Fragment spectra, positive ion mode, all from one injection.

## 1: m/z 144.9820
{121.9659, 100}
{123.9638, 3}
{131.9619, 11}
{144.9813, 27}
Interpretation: Likely inorganic or metal-containing ion. tR 662 s.

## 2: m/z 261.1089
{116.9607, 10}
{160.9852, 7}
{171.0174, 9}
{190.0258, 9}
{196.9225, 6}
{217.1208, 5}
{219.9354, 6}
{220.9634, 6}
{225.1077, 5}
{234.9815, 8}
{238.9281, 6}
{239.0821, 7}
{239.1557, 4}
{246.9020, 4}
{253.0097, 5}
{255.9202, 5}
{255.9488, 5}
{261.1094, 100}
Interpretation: Composition C13H18NaO4+; not identified further. This ion alone may not settle the call. tR 682 s.

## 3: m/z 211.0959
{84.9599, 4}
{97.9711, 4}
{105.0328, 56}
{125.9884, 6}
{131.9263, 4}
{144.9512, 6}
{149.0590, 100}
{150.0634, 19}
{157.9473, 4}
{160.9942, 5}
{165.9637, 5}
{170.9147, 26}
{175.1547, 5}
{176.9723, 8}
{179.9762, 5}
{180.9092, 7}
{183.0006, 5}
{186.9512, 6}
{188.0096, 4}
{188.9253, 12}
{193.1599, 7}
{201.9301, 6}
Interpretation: [M+H]+ of C11H14O4, probably 2-(2-Hydroxyethoxy)ethyl benzoate, O=C(OCCOCCO)c1ccccc1. A better scan would help confirm this. tR 681 s.
Peaks: 105.0328 = C7H5O+ benzoyl | 149.0590 = C9H9O2+
Possible structures for C11H14O4 [M+H]+ (probability): 2-(2-Hydroxyethoxy)ethyl benzoate, O=C(OCCOCCO)c1ccccc1 (0.73) | not listed (0.27)

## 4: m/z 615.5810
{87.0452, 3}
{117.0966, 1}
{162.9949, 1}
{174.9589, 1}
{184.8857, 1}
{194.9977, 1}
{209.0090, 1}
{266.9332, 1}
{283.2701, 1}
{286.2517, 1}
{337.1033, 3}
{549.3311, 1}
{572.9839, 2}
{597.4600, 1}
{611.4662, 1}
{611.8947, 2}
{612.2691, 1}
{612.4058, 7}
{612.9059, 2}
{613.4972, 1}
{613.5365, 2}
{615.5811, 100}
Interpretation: Ion formula probably C38H76N2NaO2+. This ion alone may not settle the call. tR 650 s.

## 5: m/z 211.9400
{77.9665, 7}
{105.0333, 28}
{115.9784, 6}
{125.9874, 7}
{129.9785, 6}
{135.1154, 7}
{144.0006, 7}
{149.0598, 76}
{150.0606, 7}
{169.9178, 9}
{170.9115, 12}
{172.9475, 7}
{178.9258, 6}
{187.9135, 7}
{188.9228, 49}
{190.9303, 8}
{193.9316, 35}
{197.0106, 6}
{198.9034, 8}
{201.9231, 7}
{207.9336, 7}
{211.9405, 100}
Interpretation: Likely inorganic or metal-containing ion. tR 674 s.

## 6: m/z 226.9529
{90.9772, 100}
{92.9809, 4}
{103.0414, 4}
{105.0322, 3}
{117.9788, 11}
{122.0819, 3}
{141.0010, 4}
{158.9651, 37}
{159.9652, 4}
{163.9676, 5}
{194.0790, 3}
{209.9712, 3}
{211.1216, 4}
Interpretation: Likely inorganic or metal-containing ion. tR 658 s.

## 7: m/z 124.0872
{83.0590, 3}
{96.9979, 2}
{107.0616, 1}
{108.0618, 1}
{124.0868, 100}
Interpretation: Ion formula probably C6H10N3+. tR 659 s.

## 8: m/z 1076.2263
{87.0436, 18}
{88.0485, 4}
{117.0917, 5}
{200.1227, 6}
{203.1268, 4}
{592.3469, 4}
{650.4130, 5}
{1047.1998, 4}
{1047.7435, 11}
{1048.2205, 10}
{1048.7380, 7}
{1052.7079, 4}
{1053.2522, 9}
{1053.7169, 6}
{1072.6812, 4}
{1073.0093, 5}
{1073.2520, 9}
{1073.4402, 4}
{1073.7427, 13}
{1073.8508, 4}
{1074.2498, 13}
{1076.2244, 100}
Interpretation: Low-mass fragments fit 117.0917 C6H13O2+, 87.0436 C4H7O2+. tR 642 s.

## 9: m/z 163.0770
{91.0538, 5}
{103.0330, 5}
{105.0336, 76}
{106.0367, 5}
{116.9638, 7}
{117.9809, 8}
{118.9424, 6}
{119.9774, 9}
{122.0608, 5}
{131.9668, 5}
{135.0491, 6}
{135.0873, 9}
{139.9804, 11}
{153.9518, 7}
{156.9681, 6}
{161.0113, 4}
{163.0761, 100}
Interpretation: No confident match or formula. tR 680 s.

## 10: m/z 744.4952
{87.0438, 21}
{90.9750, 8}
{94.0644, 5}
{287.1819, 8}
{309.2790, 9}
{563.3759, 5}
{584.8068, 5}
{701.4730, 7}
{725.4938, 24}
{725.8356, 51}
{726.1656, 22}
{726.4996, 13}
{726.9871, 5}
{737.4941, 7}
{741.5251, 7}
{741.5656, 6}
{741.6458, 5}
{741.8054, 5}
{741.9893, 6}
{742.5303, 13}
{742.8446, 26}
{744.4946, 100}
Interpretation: Low-mass fragments fit 94.0644 C6H8N+, 87.0438 C4H7O2+. tR 656 s.

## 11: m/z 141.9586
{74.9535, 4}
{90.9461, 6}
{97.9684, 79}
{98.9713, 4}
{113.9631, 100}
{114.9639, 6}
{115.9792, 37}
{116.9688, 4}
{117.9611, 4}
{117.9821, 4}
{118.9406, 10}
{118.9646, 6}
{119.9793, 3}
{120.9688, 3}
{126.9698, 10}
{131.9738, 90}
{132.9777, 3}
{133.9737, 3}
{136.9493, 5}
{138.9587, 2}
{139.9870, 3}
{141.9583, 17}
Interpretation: Likely inorganic or metal-containing ion. tR 675 s.

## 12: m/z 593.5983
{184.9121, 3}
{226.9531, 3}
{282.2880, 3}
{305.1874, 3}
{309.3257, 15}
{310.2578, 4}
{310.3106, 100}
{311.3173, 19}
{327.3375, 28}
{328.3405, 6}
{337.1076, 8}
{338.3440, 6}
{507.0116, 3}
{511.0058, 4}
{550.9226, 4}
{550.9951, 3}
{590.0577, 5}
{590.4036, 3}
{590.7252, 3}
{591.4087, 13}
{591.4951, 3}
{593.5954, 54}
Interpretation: Tentatively CCCCCCCCCCCCCCCCCC(=O)NCCNC(=O)CCCCCCCCCCCCCCCCC or a related isomer (C38H76N2O2, [M+H]+). A better scan would help confirm this. tR 654 s.
Peaks: 309.3257 = C20H41N2+ | 310.3106 = C20H40NO+ | 327.3375 = C20H43N2O+ | 593.5954 = C38H77N2O2+ precursor
Possible structures for C38H76N2O2 [M+H]+ (probability): CCCCCCCCCCCCCCCCCC(=O)NCCNC(=O)CCCCCCCCCCCCCCCCC (0.62) | CC(C)CCCCCCCCCCCCCCC(=O)NCCNC(=O)CCCCCCCCCCCCCCC(C)C (0.07) | not listed (0.31)

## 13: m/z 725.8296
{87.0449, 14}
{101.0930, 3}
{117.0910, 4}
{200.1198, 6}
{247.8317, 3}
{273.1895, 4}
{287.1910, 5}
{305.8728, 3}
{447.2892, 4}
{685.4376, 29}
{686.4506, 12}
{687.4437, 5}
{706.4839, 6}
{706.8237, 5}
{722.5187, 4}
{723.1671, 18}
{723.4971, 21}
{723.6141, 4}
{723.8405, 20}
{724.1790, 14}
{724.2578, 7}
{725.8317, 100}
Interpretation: Low-mass fragments fit 117.0910 C6H13O2+, 87.0449 C4H7O2+. tR 646 s.

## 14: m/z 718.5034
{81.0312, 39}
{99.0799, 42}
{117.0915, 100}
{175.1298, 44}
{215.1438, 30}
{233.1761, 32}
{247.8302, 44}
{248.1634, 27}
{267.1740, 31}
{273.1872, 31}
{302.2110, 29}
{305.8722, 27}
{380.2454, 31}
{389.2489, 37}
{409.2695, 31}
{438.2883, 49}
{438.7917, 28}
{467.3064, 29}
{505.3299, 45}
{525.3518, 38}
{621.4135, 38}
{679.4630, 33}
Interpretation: Low-mass fragments fit 117.0915 C6H13O2+. tR 654 s.

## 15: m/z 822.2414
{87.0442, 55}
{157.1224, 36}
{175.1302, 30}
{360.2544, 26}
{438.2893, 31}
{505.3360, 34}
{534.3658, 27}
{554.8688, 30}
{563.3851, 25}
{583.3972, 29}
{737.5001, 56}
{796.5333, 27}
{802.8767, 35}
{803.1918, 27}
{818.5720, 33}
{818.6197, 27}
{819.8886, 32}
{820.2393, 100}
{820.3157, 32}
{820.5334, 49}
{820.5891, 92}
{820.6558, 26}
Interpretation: Low-mass fragments fit 157.1224 C9H17O2+, 87.0442 C4H7O2+. tR 655 s.

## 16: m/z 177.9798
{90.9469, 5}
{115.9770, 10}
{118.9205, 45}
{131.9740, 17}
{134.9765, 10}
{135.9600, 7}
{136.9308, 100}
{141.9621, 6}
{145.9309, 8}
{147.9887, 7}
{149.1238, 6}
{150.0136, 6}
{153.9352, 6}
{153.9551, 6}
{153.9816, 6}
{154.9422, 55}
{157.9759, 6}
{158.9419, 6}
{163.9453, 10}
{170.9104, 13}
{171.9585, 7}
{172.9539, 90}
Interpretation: Likely inorganic or metal-containing ion. tR 675 s.

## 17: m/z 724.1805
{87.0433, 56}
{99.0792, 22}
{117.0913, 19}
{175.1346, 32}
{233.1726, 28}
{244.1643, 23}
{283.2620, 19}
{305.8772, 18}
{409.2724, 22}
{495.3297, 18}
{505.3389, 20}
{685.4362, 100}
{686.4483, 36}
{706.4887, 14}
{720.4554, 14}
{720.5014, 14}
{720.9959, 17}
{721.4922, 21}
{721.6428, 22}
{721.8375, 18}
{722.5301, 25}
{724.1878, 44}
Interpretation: Low-mass fragments fit 117.0913 C6H13O2+, 87.0433 C4H7O2+. tR 647 s.

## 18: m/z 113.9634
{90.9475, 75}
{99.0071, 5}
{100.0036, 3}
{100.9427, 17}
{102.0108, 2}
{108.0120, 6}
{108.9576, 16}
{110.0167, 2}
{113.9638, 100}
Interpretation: Likely inorganic or metal-containing ion. tR 666 s.

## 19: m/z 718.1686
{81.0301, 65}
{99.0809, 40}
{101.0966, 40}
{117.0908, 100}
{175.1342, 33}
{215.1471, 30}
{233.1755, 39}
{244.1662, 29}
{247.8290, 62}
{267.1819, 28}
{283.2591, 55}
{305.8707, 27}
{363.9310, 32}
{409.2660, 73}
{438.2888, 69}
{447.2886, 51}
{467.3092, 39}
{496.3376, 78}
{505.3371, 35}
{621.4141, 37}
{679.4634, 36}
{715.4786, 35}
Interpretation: Low-mass fragments fit 101.0966 C6H13O+, 99.0809 C6H11O+. tR 653 s.

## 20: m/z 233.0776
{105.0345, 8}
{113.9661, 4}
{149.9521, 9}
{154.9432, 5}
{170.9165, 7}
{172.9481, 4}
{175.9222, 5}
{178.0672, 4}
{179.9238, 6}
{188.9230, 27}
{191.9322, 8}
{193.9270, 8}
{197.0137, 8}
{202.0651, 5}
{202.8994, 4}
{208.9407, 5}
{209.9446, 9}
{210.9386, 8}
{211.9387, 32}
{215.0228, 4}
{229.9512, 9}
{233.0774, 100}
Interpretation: Composition C11H14NaO4+; not identified further. This ion alone may not settle the call. tR 679 s.

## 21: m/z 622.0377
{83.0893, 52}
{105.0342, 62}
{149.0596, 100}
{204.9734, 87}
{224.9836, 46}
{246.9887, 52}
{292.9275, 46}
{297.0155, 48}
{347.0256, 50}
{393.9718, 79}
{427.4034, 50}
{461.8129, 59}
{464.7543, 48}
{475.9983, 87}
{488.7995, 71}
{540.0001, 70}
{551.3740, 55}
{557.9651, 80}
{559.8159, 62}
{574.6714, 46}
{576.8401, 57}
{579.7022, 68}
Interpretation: Likely inorganic or metal-containing ion. tR 685 s.

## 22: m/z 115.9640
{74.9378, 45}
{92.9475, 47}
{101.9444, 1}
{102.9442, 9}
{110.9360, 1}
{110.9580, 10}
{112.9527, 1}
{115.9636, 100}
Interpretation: Likely inorganic or metal-containing ion. tR 665 s.

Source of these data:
Organism or sample type: Homo sapiens
Mass spectrometer: maXis
This injection: material: feces
Project: Danone fermentation study
MassIVE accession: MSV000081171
